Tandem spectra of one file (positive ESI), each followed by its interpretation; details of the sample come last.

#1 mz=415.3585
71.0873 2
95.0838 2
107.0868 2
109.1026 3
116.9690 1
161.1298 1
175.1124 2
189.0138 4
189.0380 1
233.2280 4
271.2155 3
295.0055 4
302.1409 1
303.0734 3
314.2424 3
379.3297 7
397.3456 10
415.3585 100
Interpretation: Ion formula probably C28H47O2+. Retention time: 4.1 min.

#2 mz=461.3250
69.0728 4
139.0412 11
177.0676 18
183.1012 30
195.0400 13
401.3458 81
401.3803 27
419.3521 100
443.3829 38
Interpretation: Ion formula probably C26H46NaO5+. This ion alone may not settle the call. Retention time: 4.1 min.

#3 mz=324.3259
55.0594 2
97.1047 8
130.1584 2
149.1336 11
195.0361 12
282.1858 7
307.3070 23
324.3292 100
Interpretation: Small ions: 130.1584 C8H20N+. Retention time: 4.1 min.

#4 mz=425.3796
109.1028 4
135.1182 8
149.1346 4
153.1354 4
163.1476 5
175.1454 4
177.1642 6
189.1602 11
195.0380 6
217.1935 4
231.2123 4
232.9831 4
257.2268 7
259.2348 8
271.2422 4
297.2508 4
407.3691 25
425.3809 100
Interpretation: The ion is C30H49O+. Retention time: 4.1 min.

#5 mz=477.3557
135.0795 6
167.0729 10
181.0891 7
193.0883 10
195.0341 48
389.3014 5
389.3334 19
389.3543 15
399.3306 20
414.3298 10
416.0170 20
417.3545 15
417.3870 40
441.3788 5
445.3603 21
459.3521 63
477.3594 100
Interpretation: Ion formula probably C29H49O5+. This scan alone may not settle the call. Retention time: 4.1 min.

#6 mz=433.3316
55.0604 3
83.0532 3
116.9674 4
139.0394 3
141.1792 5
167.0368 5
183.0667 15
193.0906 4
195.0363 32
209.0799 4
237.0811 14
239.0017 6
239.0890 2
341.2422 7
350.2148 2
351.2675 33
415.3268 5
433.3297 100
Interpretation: Ion formula probably C27H45O4+. Retention time: 4.2 min.

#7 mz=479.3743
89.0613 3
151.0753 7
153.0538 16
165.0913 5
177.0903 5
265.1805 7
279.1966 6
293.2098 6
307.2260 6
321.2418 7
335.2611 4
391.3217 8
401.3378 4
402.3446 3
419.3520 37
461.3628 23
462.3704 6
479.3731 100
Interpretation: Ion C29H51O5+, likely [M+H]+ of C29H50O5; structure open. Confidence 0.82. Retention time: 4.2 min.
Fragment ions: 479.3731: C29H51O5+ precursor | 462.3704: C29H50O4+• | 461.3628: C29H49O4+ (loss of H2O) | 419.3520: C27H47O3+ (loss of C2H4O2) | 391.3217: C25H43O3+ (loss of C4H8O2) | 321.2418: C20H33O3+ (loss of C9H18O2) | 307.2260: C19H31O3+ (loss of C10H20O2) | 279.1966: C17H27O3+ | 265.1805: C16H25O3+ | 177.0903: C11H13O2+ | 165.0913: C10H13O2+ | 151.0753: C9H11O2+

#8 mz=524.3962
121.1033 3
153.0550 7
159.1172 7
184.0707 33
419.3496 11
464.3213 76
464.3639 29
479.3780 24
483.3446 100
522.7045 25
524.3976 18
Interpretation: Small ions: 159.1172 C12H15+, 153.0550 C8H9O3+. Retention time: 4.2 min.

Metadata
Species named by the depositors: Homo sapiens/Rattus norvegicus
Study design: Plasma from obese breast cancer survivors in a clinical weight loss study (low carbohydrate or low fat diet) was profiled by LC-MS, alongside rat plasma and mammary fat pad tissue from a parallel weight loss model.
Method: QTOF positive mode
Title: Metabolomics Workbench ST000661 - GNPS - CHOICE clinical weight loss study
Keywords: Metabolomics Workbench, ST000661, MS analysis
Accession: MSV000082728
